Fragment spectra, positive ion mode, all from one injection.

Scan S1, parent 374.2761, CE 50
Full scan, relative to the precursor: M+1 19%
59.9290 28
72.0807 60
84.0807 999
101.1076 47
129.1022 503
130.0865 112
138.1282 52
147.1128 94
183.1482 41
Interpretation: [M+H]+ of C17H35N5O4; a weak lead is lysylvalyllysine, CC(C)C(NC(=O)C(N)CCCCN)C(=O)NC(CCCCN)C(=O)O or something close to it. Class: Polypeptides. Confidence 0.52. RT = 15.8 min.
Annotated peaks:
  72.0807 = C4H10N+
  84.0807 = C5H10N+
  101.1076 = C5H13N2+
  129.1022 = C6H13N2O+
  130.0865 = C6H12NO2+
  138.1282 = C9H16N+
  147.1128 = C6H15N2O2+
  183.1482 = C10H19N2O+
Structure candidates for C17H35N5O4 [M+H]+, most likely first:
  0.52 lysylvalyllysine, CC(C)C(NC(=O)C(N)CCCCN)C(=O)NC(CCCCN)C(=O)O
  0.48 other

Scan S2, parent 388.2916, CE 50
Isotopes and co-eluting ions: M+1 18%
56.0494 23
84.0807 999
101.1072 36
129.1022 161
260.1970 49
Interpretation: C18H38N5O4+; most likely C18H37N5O4 as [M+H]+. No structure assigned. Confidence 0.98. RT = 15.8 min.
Annotated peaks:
  84.0807 = C5H10N+
  129.1022 = C6H13N2O+
  260.1970 = C12H26N3O3+
Structure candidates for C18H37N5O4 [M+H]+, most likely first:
  0.13 lysylleucyllysine, CC(C)CC(NC(=O)C(N)CCCCN)C(=O)NC(CCCCN)C(=O)O
  0.04 leucyllysyllysine, CC(C)CC(N)C(=O)NC(CCCCN)C(=O)NC(CCCCN)C(=O)O
  0.04 lysylisoleucyllysine, CCC(C)C(NC(=O)C(N)CCCCN)C(=O)NC(CCCCN)C(=O)O
  0.79 other

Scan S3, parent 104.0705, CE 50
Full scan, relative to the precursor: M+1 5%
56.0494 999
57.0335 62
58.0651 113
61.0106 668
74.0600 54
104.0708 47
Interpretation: C4H10NO2+; most likely C4H9NO2 as [M+H]+. No structure assigned. Confidence 0.86. RT = 15.8 min.
Annotated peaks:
  56.0494 = C3H6N+ (loss of CH4O2)
  57.0335 = C3H5O+ (loss of CH5NO)
  58.0651 = C3H8N+ (loss of CH2O2)
  74.0600 = C3H8NO+ (loss of CH2O)
  104.0708 = C4H10NO2+ (precursor)
Structure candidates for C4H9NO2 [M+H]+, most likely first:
  0.11 (3-aminooxetan-3-yl)methanol, NC1(CO)COC1
  0.89 other

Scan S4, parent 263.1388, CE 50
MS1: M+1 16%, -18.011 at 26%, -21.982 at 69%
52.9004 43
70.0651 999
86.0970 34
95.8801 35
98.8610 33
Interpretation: C14H19N2O3+; most likely C14H18N2O3 as [M+H]+. No structure assigned. Confidence 0.75. RT = 15.8 min.
Annotated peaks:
  70.0651 = C4H8N+

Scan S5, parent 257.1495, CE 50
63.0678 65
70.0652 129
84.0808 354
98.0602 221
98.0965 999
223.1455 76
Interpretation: C12H21N2O4+; most likely C12H20N2O4 as [M+H]+. No structure assigned. Class: Carboxylic acids and derivatives. Confidence 0.74. The spectrum may be mixed. RT = 15.8 min.
Annotated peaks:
  70.0652 = C4H8N+
  84.0808 = C5H10N+
  98.0602 = C5H8NO+
  98.0965 = C6H12N+
Structure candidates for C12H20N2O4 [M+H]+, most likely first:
  0.10 CCC(C)C(NC(=O)CN1CCCC1=O)C(=O)O
  0.06 CC(C)CC(NC(=O)C1CCCN1C=O)C(=O)O (in silico)
  0.05 CCC(C)C(NC(=O)C1CCCN1C=O)C(=O)O (in silico)
  0.03 CC(C)CC(NC(=O)CN1CCCC1=O)C(=O)O
  0.76 other

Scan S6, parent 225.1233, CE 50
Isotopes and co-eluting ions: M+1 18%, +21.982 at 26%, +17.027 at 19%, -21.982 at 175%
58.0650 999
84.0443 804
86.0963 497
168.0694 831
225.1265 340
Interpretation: Ion formula C11H17N2O3+; adduct and structure open. This scan alone may not settle the call. Confidence 0.97. RT = 15.8 min.
Annotated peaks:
  58.0650 = C3H8N+
  84.0443 = C4H6NO+
  86.0963 = C5H12N+

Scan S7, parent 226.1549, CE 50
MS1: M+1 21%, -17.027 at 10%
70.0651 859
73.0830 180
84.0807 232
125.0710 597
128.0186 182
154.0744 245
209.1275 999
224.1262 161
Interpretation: C11H20N3O2+; most likely C11H19N3O2 as [M+H]+. No structure assigned. Class: Carboxylic acids and derivatives. Confidence 0.80. RT = 15.8 min.
Annotated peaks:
  70.0651 = C4H8N+
  84.0807 = C5H10N+
  125.0710 = C6H9N2O+
  154.0744 = C7H10N2O2+•
  209.1275 = C11H17N2O2+ (loss of NH3)
Structure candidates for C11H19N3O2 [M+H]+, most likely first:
  0.30 NCCCCC1NC(=O)C2CCCN2C1=O
  0.70 other

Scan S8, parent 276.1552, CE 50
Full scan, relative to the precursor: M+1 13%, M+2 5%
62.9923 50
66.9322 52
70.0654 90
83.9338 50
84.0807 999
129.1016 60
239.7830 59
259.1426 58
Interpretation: [M+H]+ of C11H21N3O5; a weak lead is lysylglutamic acid, NCCCCC(N)C(=O)NC(CCC(=O)O)C(=O)O or something close to it. Class: Carboxylic acids and derivatives. Confidence 0.51. RT = 15.8 min.
Annotated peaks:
  70.0654 = C4H8N+
  84.0807 = C5H10N+
  129.1016 = C6H13N2O+
Structure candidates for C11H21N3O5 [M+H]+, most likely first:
  0.51 lysylglutamic acid, NCCCCC(N)C(=O)NC(CCC(=O)O)C(=O)O
  0.03 gamma-Glutamyllysine, NCCCCC(NC(=O)CCC(N)C(=O)O)C(=O)O
  0.46 other

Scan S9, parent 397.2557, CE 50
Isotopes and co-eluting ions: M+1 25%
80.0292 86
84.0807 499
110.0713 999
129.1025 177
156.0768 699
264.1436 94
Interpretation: [M+H]+ of C18H32N6O4; a weak lead is CC(C)CC(NC(=O)C(N)CCCCN)C(=O)NC(Cc1cnc[nH]1)C(=O)O or something close to it. Class: Polypeptides. Confidence 0.52. RT = 15.8 min.
Annotated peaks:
  84.0807 = C5H10N+
  110.0713 = C5H8N3+
  129.1025 = C6H13N2O+
  156.0768 = C6H10N3O2+
Structure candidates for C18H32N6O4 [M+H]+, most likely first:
  0.08 CC(C)CC(NC(=O)C(N)CCCCN)C(=O)NC(Cc1cnc[nH]1)C(=O)O
  0.08 CCC(C)C(NC(=O)C(N)CCCCN)C(=O)NC(Cc1cnc[nH]1)C(=O)O
  0.84 other

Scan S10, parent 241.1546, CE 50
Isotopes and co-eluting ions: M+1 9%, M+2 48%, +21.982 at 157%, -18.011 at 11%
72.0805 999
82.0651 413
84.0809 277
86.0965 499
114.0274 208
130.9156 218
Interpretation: C12H21N2O3+; most likely C12H20N2O3 as [M+H]+. No structure assigned. Class: Carboxylic acids and derivatives. Confidence 0.75. RT = 15.8 min.
Annotated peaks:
  72.0805 = C4H10N+
  82.0651 = C5H8N+
  84.0809 = C5H10N+
  86.0965 = C5H12N+

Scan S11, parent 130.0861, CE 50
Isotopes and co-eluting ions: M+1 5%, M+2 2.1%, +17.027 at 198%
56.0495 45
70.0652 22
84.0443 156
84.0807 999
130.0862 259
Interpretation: [M+H]+ of C6H11NO2; best candidate, uncertain: Pipecolic acid, O=C(O)C1CCCCN1. Confidence 0.70. RT = 15.8 min.
Annotated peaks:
  56.0495 = C3H6N+ (loss of C3H6O2)
  84.0443 = C4H6NO+ (loss of C2H6O)
  84.0807 = C5H10N+ (loss of CH2O2)
  130.0862 = C6H12NO2+ (precursor)
Structure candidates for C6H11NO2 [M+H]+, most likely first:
  0.70 Pipecolic acid, O=C(O)C1CCCCN1
  0.30 other

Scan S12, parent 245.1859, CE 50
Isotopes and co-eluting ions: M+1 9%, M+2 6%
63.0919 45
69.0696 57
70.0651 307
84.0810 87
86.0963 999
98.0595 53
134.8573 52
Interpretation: [M+H]+ of C12H24N2O3; a weak lead is H-Leu-Ile-OH, CCC(C)C(NC(=O)C(N)CC(C)C)C(=O)O or something close to it. Confidence 0.57. RT = 15.8 min.
Annotated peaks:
  69.0696 = C5H9+
  70.0651 = C4H8N+
  84.0810 = C5H10N+
  86.0963 = C5H12N+
  98.0595 = C5H8NO+

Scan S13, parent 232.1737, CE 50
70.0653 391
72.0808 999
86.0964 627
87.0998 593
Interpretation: [M+H]+ of C11H22N2O3; a weak lead is ValylIsoleucine, CCC(C)C(NC(=O)C(N)C(C)C)C(=O)O or something close to it. What was isolated is the M+1 isotope of that ion. Confidence 0.51. RT = 15.8 min

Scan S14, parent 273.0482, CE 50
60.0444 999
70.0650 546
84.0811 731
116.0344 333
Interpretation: C6H14N2O8P+; most likely C6H13N2O8P as [M+H]+. No structure assigned. Class: Carboxylic acids and derivatives. This scan alone may not settle the call. Confidence 0.93. RT = 15.8 min.
Annotated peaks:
  60.0444 = C2H6NO+
  70.0650 = C4H8N+
  84.0811 = C5H10N+
  116.0344 = C4H6NO3+
Structure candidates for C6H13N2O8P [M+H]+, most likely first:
  0.12 NC(CO)C(=O)NC(COP(=O)(O)O)C(=O)O (in silico)
  0.06 NC(COP(=O)(O)O)C(=O)NC(CO)C(=O)O (in silico)
  0.82 other

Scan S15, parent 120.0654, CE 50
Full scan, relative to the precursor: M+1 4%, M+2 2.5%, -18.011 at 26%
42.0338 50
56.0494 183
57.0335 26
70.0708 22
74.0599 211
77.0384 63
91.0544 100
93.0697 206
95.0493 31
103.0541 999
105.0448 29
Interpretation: Ion formula C4H10NO3+; adduct and structure open. RT = 15.8 min

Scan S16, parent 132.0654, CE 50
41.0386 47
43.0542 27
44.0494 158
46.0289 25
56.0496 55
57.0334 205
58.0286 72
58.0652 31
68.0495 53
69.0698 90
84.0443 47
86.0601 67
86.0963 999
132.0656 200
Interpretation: Ion formula C5H10NO3+; adduct and structure open. Much of the strong signal is not assigned to this ion. The spectrum may be mixed. RT = 15.8 min

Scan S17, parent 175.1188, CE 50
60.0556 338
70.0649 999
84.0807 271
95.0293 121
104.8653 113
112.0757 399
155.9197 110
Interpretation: [M+H]+ of C6H14N4O2, probably Arginine, NC(N)=NCCCC(N)C(=O)O. Confidence 0.73. The spectrum may be mixed. RT = 15.8 min.
Annotated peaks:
  70.0649 = C4H8N+
  84.0807 = C5H10N+ (loss of CH5N3O2)
Structure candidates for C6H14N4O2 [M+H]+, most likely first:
  0.73 Arginine, NC(N)=NCCCC(N)C(=O)O
  0.27 other

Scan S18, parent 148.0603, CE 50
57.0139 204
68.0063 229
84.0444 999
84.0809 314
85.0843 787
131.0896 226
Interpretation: Ion formula C5H10NO4+; adduct and structure open. May be an in-source fragment. Much of the strong signal is not assigned to this ion. The spectrum may be mixed. RT = 15.8 min

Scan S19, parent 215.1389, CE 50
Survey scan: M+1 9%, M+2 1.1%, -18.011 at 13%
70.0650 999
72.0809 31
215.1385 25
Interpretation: [M+H]+ of C10H18N2O3; probably H-Pro-Val-OH, CC(C)C(NC(=O)C1CCCN1)C(=O)O or a near isomer. Class: Carboxylic acids and derivatives. Confidence 0.78. RT = 15.9 min.
Annotated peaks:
  70.0650 = C4H8N+
  215.1385 = C10H19N2O3+ (precursor)
Structure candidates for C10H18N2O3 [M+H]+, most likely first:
  0.78 H-Pro-Val-OH, CC(C)C(NC(=O)C1CCCN1)C(=O)O
  0.22 other

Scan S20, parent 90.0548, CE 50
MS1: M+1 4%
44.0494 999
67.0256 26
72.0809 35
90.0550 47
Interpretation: [M+H]+ of C3H7NO2; best candidate, uncertain: Alanine, CC(N)C(=O)O. Class: Carboxylic acids and derivatives. Confidence 0.51. RT = 15.9 min.
Annotated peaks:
  44.0494 = C2H6N+ (loss of CH2O2)
  90.0550 = C3H8NO2+ (precursor)
Structure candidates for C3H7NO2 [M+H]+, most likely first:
  0.51 Alanine, CC(N)C(=O)O
  0.13 Sarcosine, CNCC(=O)O
  0.36 other

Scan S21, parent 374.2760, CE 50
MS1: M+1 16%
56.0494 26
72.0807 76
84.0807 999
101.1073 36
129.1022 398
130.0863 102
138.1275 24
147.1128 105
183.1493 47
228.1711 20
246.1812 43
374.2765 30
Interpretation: [M+H]+ of C17H35N5O4; a weak lead is lysylvalyllysine, CC(C)C(NC(=O)C(N)CCCCN)C(=O)NC(CCCCN)C(=O)O or something close to it. Class: Polypeptides. Confidence 0.52. RT = 15.9 min.
Annotated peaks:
  72.0807 = C4H10N+
  84.0807 = C5H10N+
  129.1022 = C6H13N2O+
  130.0863 = C6H12NO2+
  147.1128 = C6H15N2O2+
  183.1493 = C10H19N2O+
  246.1812 = C11H24N3O3+
  374.2765 = C17H36N5O4+ (precursor)
Structure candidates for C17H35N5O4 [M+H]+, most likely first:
  0.52 lysylvalyllysine, CC(C)C(NC(=O)C(N)CCCCN)C(=O)NC(CCCCN)C(=O)O
  0.48 other

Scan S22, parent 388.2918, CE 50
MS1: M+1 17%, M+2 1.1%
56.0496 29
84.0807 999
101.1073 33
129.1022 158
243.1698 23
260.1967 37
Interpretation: C18H38N5O4+; most likely C18H37N5O4 as [M+H]+. No structure assigned. Confidence 0.98. RT = 15.9 min.
Annotated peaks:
  84.0807 = C5H10N+
  129.1022 = C6H13N2O+
Structure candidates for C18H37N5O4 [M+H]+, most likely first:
  0.13 lysylleucyllysine, CC(C)CC(NC(=O)C(N)CCCCN)C(=O)NC(CCCCN)C(=O)O
  0.04 leucyllysyllysine, CC(C)CC(N)C(=O)NC(CCCCN)C(=O)NC(CCCCN)C(=O)O
  0.04 lysylisoleucyllysine, CCC(C)C(NC(=O)C(N)CCCCN)C(=O)NC(CCCCN)C(=O)O
  0.79 other

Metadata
Mass spectrometer: Thermo Orbitrap Exploris 240
Run type: pooled QC
This injection: material: Bacterial cells
Study: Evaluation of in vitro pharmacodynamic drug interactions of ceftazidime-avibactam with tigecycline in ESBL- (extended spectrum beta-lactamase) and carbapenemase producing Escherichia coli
